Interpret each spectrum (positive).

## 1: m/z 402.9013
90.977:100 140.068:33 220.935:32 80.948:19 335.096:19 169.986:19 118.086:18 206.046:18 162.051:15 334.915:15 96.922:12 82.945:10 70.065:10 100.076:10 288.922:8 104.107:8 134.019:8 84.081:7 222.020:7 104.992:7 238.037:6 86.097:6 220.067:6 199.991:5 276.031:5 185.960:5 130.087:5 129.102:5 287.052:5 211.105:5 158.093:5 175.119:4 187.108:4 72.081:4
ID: Likely inorganic or metal-containing ion. This scan alone may not settle the call. RT = 0.2 min

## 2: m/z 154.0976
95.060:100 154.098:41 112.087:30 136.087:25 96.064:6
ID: Likely N-Acetylhistamine, CC(=O)NCCc1c[nH]cn1 (C7H11N3O, [M+H]+). RT = 0.3 min.
Possible structures for C7H11N3O [M+H]+ (probability): N-Acetylhistamine, CC(=O)NCCc1c[nH]cn1, p=0.88 | not listed, p=0.12
Peaks: 95.060 C5H7N2+ (loss of C2H5NO) | 112.087 C5H10N3+ (loss of C2H2O) | 136.087 C7H10N3+ (loss of H2O) | 154.098 C7H12N3O+ precursor

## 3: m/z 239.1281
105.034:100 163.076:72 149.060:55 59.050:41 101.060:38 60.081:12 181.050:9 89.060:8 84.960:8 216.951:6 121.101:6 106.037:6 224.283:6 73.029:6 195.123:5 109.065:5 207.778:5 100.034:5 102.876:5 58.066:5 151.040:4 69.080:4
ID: Tentative composition C13H19O4+. RT = 0.1 min.
Peaks: 59.050 C3H7O+ (loss of C10H12O3) | 73.029 C3H5O2+ (loss of C10H14O2) | 89.060 C4H9O2+ (loss of C9H10O2) | 101.060 C5H9O2+ (loss of C8H10O2) | 105.034 C7H5O+ (loss of C6H14O3) | 109.065 C7H9O+ (loss of C6H10O3) | 121.101 C9H13+ (loss of C4H6O4) | 149.060 C9H9O2+ (loss of C4H10O2) | 163.076 C10H11O2+ (loss of C3H8O2) | 181.050 C9H9O4+ (loss of C4H10)

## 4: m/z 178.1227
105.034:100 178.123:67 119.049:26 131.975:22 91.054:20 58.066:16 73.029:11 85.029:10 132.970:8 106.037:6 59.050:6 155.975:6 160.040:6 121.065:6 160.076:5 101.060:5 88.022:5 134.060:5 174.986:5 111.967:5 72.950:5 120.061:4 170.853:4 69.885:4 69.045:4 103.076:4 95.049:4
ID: Tentative composition C11H16NO+. May be an in-source fragment. RT = 0.1 min.
Peaks: 58.066 C3H8N+ (loss of C8H8O) | 59.050 C3H7O+ (loss of C8H9N) | 91.054 C7H7+ (loss of C4H9NO) | 95.049 C6H7O+ (loss of C5H9N) | 105.034 C7H5O+ (loss of C4H11N) | 119.049 C8H7O+ (loss of C3H9N) | 121.065 C8H9O+ (loss of C3H7N) | 134.060 C8H8NO+ (loss of C3H8) | 178.123 C11H16NO+ precursor

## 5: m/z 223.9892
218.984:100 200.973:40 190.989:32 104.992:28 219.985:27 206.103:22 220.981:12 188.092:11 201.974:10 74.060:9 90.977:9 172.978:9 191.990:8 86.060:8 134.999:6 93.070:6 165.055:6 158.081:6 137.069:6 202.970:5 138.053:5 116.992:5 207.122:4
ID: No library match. Formula: undetermined. RT = 0.2 min

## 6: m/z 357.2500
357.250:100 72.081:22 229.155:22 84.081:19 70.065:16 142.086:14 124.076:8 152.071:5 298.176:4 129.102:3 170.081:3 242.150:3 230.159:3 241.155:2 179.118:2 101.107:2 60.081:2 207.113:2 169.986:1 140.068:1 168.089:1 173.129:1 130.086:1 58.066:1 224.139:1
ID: Tentative composition C17H33N4O4+. This spectrum alone may not be enough to confirm it. RT = 0.3 min.
Peaks: 58.066 C3H8N+ | 60.081 C3H10N+ | 70.065 C4H8N+ | 72.081 C4H10N+ | 84.081 C5H10N+ | 101.107 C5H13N2+ | 124.076 C7H10NO+ | 129.102 C6H13N2O+ | 130.086 C6H12NO2+ | 142.086 C7H12NO2+ | 152.071 C8H10NO2+ | 170.081 C8H12NO3+ (loss of C9H21N3O) | 173.129 C8H17N2O2+ (loss of C9H16N2O2) | 179.118 C10H15N2O+ (loss of C7H18N2O3) | 224.139 C11H18N3O2+ (loss of C6H15NO2) | 229.155 C11H21N2O3+ (loss of C6H12N2O) | 241.155 C12H21N2O3+ (loss of C5H12N2O) | 242.150 C11H20N3O3+ (loss of C6H13NO) | 298.176 C14H24N3O4+ (loss of C3H9N) | 357.250 C17H33N4O4+ precursor

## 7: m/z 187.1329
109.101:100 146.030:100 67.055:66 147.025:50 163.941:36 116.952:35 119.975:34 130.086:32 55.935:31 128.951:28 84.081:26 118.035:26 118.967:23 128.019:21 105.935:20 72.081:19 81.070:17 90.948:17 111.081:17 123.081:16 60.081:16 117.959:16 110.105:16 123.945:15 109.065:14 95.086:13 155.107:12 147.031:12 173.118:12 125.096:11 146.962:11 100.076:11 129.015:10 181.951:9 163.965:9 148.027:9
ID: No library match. Formula: undetermined. Precursor loses CH4O to 155.107. Small ions: 173.118 C9H17O3+, 155.107 C9H15O2+, 130.086 C6H12NO2+, 125.096 C8H13O+, 111.081 C7H11O+, 109.101 C8H13+, 95.086 C7H11+, 81.070 C6H9+, 67.055 C5H7+. RT = 0.2 min

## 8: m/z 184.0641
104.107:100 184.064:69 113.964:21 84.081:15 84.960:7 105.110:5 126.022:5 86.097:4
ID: Tentatively choline sulfate, C[N+](C)(C)CCOS(=O)(=O)[O-] (C5H13NO4S, [M+H]+). This spectrum alone may not be enough to confirm it. RT = 0.3 min.
Possible structures for C5H13NO4S [M+H]+ (probability): choline sulfate, C[N+](C)(C)CCOS(=O)(=O)[O-], p=0.58 | not listed, p=0.42
Peaks: 84.081 C5H10N+ (loss of H4O4S) | 86.097 C5H12N+ (loss of H2O4S) | 104.107 C5H14NO+ (loss of SO3) | 126.022 C2H8NO3S+ (loss of C3H6O) | 184.064 C5H14NO4S+ precursor

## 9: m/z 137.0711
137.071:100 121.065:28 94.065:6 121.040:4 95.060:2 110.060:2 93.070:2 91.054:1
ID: The ion is C7H9N2O+. RT = 0.2 min

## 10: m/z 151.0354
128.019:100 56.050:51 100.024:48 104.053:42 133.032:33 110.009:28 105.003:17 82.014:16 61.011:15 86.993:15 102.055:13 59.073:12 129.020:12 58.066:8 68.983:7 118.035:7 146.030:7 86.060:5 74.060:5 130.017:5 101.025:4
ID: Likely magnesium adduct ion: MgC5H7N2O2+. This scan alone may not settle the call. RT = 0.3 min

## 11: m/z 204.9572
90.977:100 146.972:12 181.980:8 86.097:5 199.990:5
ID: Likely inorganic or metal-containing ion. This scan alone may not settle the call. RT = 0.2 min

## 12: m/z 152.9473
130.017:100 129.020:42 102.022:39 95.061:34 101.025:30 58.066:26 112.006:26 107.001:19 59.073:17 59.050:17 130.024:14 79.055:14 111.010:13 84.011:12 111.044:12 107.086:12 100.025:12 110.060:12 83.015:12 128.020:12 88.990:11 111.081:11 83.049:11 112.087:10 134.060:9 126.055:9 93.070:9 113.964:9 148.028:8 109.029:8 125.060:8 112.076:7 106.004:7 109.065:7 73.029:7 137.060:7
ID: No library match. Formula: undetermined. RT = 0.2 min

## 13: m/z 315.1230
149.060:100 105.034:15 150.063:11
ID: Likely Diethylene glycol dibenzoate, O=C(OCCOCCOC(=O)c1ccccc1)c1ccccc1 (C18H18O5, [M+H]+). RT = 0.1 min.
Possible structures for C18H18O5 [M+H]+ (probability): Diethylene glycol dibenzoate, O=C(OCCOCCOC(=O)c1ccccc1)c1ccccc1, p=0.84 | not listed, p=0.16
Peaks: 105.034 C7H5O+ benzoyl | 149.060 C9H9O2+ (loss of C9H10O3)

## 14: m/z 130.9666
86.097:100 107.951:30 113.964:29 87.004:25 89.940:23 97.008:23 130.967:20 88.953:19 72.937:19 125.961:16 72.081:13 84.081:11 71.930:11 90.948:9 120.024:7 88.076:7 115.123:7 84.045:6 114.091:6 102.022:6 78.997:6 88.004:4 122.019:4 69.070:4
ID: Likely iron adduct ion: FeC2H5NO2+. RT = 0.1 min

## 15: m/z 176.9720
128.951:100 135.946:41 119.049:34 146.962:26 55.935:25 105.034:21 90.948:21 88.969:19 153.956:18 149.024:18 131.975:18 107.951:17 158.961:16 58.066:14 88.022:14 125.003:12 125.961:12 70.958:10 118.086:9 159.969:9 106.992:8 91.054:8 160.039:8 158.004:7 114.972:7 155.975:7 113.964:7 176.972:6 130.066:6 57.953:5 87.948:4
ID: Likely inorganic or metal-containing ion. RT = 0.1 min

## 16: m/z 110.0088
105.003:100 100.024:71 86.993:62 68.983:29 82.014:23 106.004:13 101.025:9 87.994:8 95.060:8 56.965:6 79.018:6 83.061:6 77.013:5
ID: Likely magnesium adduct ion: MgC3H4NO2+. RT = 0.2 min

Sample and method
Sample origin: Mus musculus
Acquired on: Q Exactive
Sample: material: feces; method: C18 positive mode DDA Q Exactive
Study: Maternal Infant Mouse Antibiotics
